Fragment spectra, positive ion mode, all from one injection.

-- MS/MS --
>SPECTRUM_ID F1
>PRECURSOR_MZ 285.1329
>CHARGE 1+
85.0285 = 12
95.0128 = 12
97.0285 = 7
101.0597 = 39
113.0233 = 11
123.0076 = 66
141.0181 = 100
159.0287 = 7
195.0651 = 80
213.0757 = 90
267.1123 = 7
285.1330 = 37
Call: Tentative composition C14H21O6+. Elutes at 7.5 min.
Assigned peaks: 85.0285: C4H5O2+ | 95.0128: C5H3O2+ | 97.0285: C5H5O2+ | 101.0597: C5H9O2+ | 113.0233: C5H5O3+ | 141.0181: C6H5O4+ | 159.0287: C6H7O5+ | 195.0651: C10H11O4+ (loss of C4H10O2) | 213.0757: C10H13O5+ (loss of C4H8O) | 285.1330: C14H21O6+ (precursor)

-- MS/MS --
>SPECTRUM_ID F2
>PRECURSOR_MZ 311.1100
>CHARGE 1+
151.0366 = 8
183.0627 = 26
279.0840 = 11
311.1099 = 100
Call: Likely formula C13H20O7 ([M+Na]+, ion C13H20NaO7+). Elutes at 7.4 min.
Assigned peaks: 151.0366: C6H8NaO3+ | 183.0627: C7H12NaO4+ | 279.0840: C12H16NaO6+ (loss of CH4O) | 311.1099: C13H20NaO7+ (precursor)

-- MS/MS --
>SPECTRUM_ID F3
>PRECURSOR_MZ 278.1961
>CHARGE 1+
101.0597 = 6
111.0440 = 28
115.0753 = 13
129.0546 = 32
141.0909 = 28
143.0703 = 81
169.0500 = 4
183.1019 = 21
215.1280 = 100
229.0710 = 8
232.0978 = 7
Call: Likely formula C13H24O5 ([M+NH4]+, ion C13H28NO5+). Elutes at 7.3 min.
Possible structures for C13H24O5 [M+NH4]+ (probability): 0.06 6-(7-hydroxyheptoxy)-6-oxohexanoic acid, O=C(O)CCCCC(=O)OCCCCCCCO | 0.05 O=C(O)CCCCCC(=O)OCCCCCCO (in silico) | 0.04 6-O-(6-hydroxyhexyl) 1-O-methyl hexanedioate, COC(=O)CCCCC(=O)OCCCCCCO | 0.85 none of these
Assigned peaks: 101.0597: C5H9O2+ | 111.0440: C6H7O2+ | 115.0753: C6H11O2+ | 129.0546: C6H9O3+ | 141.0909: C8H13O2+ | 143.0703: C7H11O3+ | 183.1019: C10H15O3+ (loss of C3H13NO2) | 215.1280: C11H19O4+ (loss of C2H9NO)

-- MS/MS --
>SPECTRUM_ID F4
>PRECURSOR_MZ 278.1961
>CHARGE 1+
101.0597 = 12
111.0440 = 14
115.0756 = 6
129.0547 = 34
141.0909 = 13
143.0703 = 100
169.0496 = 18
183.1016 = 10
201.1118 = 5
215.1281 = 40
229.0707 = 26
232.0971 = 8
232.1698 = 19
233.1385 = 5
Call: Likely formula C13H24O5 ([M+NH4]+, ion C13H28NO5+). Elutes at 7.5 min.
Possible structures for C13H24O5 [M+NH4]+ (probability): 0.06 6-(7-hydroxyheptoxy)-6-oxohexanoic acid, O=C(O)CCCCC(=O)OCCCCCCCO | 0.05 O=C(O)CCCCCC(=O)OCCCCCCO (in silico) | 0.04 6-O-(6-hydroxyhexyl) 1-O-methyl hexanedioate, COC(=O)CCCCC(=O)OCCCCCCO | 0.85 none of these
Assigned peaks: 101.0597: C5H9O2+ | 111.0440: C6H7O2+ | 115.0756: C6H11O2+ | 129.0547: C6H9O3+ | 141.0909: C8H13O2+ | 143.0703: C7H11O3+ | 183.1016: C10H15O3+ (loss of C3H13NO2) | 201.1118: C10H17O4+ (loss of C3H11NO) | 215.1281: C11H19O4+ (loss of C2H9NO) | 233.1385: C11H21O5+ (loss of C2H7N)

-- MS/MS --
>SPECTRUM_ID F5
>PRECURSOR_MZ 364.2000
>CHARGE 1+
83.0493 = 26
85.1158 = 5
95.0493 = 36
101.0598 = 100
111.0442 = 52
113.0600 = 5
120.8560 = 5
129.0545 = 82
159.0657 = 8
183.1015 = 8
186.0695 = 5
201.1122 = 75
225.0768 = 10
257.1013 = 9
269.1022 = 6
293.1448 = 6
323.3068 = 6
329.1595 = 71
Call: Low-mass fragments fit 113.0600 C6H9O2+, 111.0442 C6H7O2+, 101.0598 C5H9O2+, 95.0493 C6H7O+, 83.0493 C5H7O+. Formula: undetermined. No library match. Elutes at 7.3 min.

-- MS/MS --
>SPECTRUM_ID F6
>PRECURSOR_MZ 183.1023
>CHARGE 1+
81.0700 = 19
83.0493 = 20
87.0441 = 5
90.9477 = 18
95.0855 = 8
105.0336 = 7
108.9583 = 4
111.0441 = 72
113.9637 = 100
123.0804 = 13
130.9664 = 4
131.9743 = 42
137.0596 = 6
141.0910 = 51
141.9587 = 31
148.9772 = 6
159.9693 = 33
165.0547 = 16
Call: Composition C10H15O3+; not identified further. Much of the strong signal is not assigned to this ion. Elutes at 7.5 min.

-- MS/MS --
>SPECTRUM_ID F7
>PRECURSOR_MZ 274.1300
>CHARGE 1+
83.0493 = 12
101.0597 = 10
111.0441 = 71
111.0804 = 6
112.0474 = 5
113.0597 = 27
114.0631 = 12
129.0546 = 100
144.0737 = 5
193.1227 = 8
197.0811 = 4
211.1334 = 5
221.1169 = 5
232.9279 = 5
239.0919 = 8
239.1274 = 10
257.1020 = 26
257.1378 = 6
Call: Tentative composition C12H20NO6+. A better scan would help confirm this. Elutes at 7.5 min.
Assigned peaks: 83.0493: C5H7O+ | 101.0597: C5H9O2+ | 111.0441: C6H7O2+ | 111.0804: C7H11O+ | 113.0597: C6H9O2+ | 129.0546: C6H9O3+ | 197.0811: C10H13O4+ (loss of C2H7NO2) | 239.0919: C12H15O5+ (loss of H2O + NH3) | 257.1020: C12H17O6+ (loss of NH3)

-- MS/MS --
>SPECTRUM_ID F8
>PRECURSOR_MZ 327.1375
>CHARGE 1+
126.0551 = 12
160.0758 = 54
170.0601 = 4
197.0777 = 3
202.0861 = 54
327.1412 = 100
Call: Low-mass fragments fit 126.0551 C6H8NO2+. Formula candidates: C15H23N2O4S+ 0.45. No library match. Elutes at 7.3 min.

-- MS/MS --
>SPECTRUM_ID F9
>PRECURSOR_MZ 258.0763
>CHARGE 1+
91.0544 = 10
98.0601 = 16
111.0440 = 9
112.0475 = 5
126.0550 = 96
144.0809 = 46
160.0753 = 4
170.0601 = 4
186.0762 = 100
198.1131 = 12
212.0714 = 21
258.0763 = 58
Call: Composition C14H12NO4+; not identified further. Elutes at 7.7 min.
Assigned peaks: 91.0544: C7H7+ | 111.0440: C6H7O2+ | 126.0550: C6H8NO2+ | 144.0809: C10H10N+ | 160.0753: C10H10NO+ (loss of C4H2O3) | 170.0601: C11H8NO+ (loss of C3H4O3) | 212.0714: C13H10NO2+ (loss of CH2O2) | 258.0763: C14H12NO4+ (precursor)

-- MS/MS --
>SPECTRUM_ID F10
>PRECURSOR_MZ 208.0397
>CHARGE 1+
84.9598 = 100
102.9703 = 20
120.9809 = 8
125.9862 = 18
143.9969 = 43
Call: Reads as calcium adduct ion (CaC7H10N3O2+). Elutes at 7.7 min.

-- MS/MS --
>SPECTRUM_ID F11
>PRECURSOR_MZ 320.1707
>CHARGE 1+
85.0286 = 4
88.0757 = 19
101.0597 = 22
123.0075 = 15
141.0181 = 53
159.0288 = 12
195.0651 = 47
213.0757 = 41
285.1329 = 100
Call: Tentative composition C14H26NO7+. Elutes at 7.5 min.
Assigned peaks: 85.0286: C4H5O2+ | 101.0597: C5H9O2+ | 141.0181: C6H5O4+ | 159.0288: C6H7O5+ | 285.1329: C14H21O6+ (loss of H2O + NH3)

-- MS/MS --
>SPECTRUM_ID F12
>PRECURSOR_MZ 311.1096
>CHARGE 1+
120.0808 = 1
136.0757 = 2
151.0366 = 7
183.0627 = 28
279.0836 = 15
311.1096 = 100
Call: Likely formula C13H20O7 ([M+Na]+, ion C13H20NaO7+). Elutes at 7.5 min.
Assigned peaks: 151.0366: C6H8NaO3+ | 183.0627: C7H12NaO4+ | 279.0836: C12H16NaO6+ (loss of CH4O) | 311.1096: C13H20NaO7+ (precursor)

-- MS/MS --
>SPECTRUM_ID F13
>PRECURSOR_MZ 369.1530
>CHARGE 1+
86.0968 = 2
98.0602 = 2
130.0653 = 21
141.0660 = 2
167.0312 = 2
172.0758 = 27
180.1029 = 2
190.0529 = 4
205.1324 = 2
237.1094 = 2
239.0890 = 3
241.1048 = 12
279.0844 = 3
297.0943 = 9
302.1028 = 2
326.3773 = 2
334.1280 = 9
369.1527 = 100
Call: Composition C16H26NaO8+; not identified further. This ion alone may not settle the call. Elutes at 7.7 min.

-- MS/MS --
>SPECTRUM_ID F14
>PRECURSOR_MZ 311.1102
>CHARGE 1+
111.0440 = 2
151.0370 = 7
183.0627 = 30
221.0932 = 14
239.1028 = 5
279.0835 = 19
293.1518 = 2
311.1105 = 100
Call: Likely formula C13H20O7 ([M+Na]+, ion C13H20NaO7+). Elutes at 7.6 min.
Assigned peaks: 111.0440: C6H7O2+ | 151.0370: C6H8NaO3+ | 183.0627: C7H12NaO4+ | 279.0835: C12H16NaO6+ (loss of CH4O) | 311.1105: C13H20NaO7+ (precursor)

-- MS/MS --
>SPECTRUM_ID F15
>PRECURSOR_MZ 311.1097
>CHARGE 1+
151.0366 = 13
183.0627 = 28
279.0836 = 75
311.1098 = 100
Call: Likely formula C13H20O7 ([M+Na]+, ion C13H20NaO7+). Elutes at 7.7 min.
Assigned peaks: 151.0366: C6H8NaO3+ | 183.0627: C7H12NaO4+ | 279.0836: C12H16NaO6+ (loss of CH4O) | 311.1098: C13H20NaO7+ (precursor)

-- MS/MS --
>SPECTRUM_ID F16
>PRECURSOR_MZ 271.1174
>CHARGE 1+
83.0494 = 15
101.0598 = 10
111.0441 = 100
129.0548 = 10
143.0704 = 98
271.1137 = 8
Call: Tentative composition C13H19O6+. Elutes at 7.7 min.
Assigned peaks: 83.0494: C5H7O+ | 101.0598: C5H9O2+ | 111.0441: C6H7O2+ | 129.0548: C6H9O3+ | 143.0704: C7H11O3+

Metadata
Source: Serratia plymuthica
Mass spectrometer: Q-Exactive
Preparation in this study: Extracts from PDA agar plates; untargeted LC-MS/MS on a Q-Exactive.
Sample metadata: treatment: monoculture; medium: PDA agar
Data set: Fusarium - Serratia Interaction
Repository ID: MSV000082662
